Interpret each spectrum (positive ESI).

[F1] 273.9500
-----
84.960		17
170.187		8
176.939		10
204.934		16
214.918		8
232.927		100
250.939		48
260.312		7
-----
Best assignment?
Likely inorganic or metal-containing ion. Confidence 0.80. RT 210 s.

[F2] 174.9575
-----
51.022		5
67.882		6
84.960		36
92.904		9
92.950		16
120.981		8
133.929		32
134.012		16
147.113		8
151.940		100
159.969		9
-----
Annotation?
Likely inorganic or metal-containing ion. Confidence 0.80. RT 393 s.

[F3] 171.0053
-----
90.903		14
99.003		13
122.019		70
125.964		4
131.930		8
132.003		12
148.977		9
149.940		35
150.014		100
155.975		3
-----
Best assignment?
Ion formula probably C8H4NaO3+. Another ion of the same compound would help confirm this. Some main peaks are unassigned, so the spectrum may be mixed. RT 404 s.

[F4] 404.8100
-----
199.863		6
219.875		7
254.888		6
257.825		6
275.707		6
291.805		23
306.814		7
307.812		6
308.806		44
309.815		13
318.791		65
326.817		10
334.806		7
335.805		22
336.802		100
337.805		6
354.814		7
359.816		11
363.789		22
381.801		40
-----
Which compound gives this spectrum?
Likely inorganic or metal-containing ion. Confidence 0.80. RT 723 s.

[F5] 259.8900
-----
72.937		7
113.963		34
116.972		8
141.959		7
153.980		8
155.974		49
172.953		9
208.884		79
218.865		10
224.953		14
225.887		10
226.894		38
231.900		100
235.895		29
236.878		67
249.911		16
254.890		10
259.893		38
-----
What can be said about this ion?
Likely inorganic or metal-containing ion. Confidence 0.65. RT 715 s.

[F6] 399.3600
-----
57.070		3
71.086		11 C5H11+
85.101		11 C6H13+
101.060		3
111.044		4
129.054		13 C6H9O3+
147.065		6
296.294		100 C19H38NO+
297.297		6
-----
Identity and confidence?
[M+H]+ of C23H46N2O3; probably pendecamaine, CCCCCCCCCCCCCCCC(=O)NCCC[N+](C)(C)CC(=O)[O-] or a near isomer. Likely class: Carboxylic acids and derivatives. Confidence 0.82. RT 373 s.
Candidates for C23H46N2O3 [M+H]+, with the chance of each: 82% pendecamaine, CCCCCCCCCCCCCCCC(=O)NCCC[N+](C)(C)CC(=O)[O-]; 18% other

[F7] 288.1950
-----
55.041		3
57.034		5 C3H5O+
84.960		4
90.977		33
109.101		7 C8H13+
160.003		5
167.143		100 C11H19O+
200.143		7 C14H18N+ (loss of C4H8O2)
226.894		10
242.191		40 C17H24N+ (loss of CH2O2)
242.907		7
260.200		10 C17H26NO+ (loss of CO)
264.871		7
-----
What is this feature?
Ion formula probably C18H26NO2+. A better scan would help confirm this. Confidence 0.52. RT 342 s.

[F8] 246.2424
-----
70.066		2
84.960		2
88.076		9
102.091		3
106.086		6
124.087		20
141.921		2
148.086		1
176.971		6
228.232		10 C14H30NO+ (loss of H2O)
246.242		100 C14H32NO2+ (precursor)
-----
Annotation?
Ion formula C14H32NO2+; adduct and structure open. Confidence 0.99. RT 252 s.

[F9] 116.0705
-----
56.050		43 C3H6N+ (loss of C2H4O2)
59.061		28
60.045		9 C2H6NO+ (loss of C3H4O)
70.065		86 C4H8N+ pyrrolinium (proline/pyrrolidine immonium)
73.076		100
74.060		14 C3H8NO+ (loss of C2H2O)
85.040		12
116.070		11 C5H10NO2+ (precursor)
-----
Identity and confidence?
C5H9NO2, seen as [M+H]+; assigned to Proline, O=C(O)C1CCCN1. Confidence 0.92. RT 670 s.
Candidates for C5H9NO2 [M+H]+, with the chance of each: 92% Proline, O=C(O)C1CCCN1; 8% other

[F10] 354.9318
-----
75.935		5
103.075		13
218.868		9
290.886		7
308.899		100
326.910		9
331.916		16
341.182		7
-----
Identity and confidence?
Likely inorganic or metal-containing ion. Confidence 0.80. RT 401 s.

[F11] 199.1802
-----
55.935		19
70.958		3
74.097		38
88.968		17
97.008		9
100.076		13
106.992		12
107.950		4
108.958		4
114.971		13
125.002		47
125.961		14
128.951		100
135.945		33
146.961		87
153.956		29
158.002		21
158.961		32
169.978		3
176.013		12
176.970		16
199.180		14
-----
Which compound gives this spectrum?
Ion formula C11H23N2O+; adduct and structure open. A better scan would help confirm this. Some main peaks are unassigned, so the spectrum may be mixed. RT 254 s.

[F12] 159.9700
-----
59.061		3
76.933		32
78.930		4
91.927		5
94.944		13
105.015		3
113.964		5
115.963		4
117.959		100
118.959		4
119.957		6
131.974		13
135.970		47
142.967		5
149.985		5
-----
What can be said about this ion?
Likely inorganic or metal-containing ion. Confidence 0.80. RT 501 s.

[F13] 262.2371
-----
56.050		3 C3H6N+
57.070		3 C4H9+
58.065		3 C3H8N+
60.044		2 C2H6NO+
65.974		2
74.060		10 C3H8NO+
84.960		4
88.076		9 C4H10NO+
90.976		8
118.086		4 C5H12NO2+
122.081		9 C4H12NO3+
214.216		45 C13H28NO+ (loss of CH4O2)
226.813		2
239.085		2
244.226		3 C14H30NO2+ (loss of H2O)
259.850		2
262.237		100 C14H32NO3+ (precursor)
-----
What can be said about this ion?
Tentatively N,N-bis(2-hydroxyethyl)decan-1-amine oxide, CCCCCCCCCC[N+]([O-])(CCO)CCO or a related isomer (C14H31NO3, [M+H]+). Confidence 0.63. RT 261 s.
Candidates for C14H31NO3 [M+H]+, with the chance of each: 63% N,N-bis(2-hydroxyethyl)decan-1-amine oxide, CCCCCCCCCC[N+]([O-])(CCO)CCO; 37% other

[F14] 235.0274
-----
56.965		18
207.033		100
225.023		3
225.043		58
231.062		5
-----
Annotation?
Likely siloxane background ion. Confidence 0.95. RT 214 s.

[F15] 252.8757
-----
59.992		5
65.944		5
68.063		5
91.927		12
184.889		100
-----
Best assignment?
Likely inorganic or metal-containing ion. Confidence 0.65. RT 537 s.

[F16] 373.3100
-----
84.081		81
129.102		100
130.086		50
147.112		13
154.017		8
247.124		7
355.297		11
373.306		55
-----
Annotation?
No annotation. RT 292 s.

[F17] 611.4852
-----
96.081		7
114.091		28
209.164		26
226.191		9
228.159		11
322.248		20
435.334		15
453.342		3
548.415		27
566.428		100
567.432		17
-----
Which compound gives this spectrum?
Mass differences fit C2H7N to 566.428. RT 195 s.

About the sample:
Source: Homo sapiens
MS platform: Q Exactive
Preparation in this study: Saliva dried, resuspended in 80% methanol-20% water, diluted 5x, injected in 50% MeOH; C18 reverse-phase UHPLC, Thermo Q Exactive, positive ESI, data-dependent MS/MS.
Run details: material: saliva; extract: 80% methanol; time: 19:00 h
Title: SEED - Saliva Dataset
Keywords: saliva, human, SEED
MassIVE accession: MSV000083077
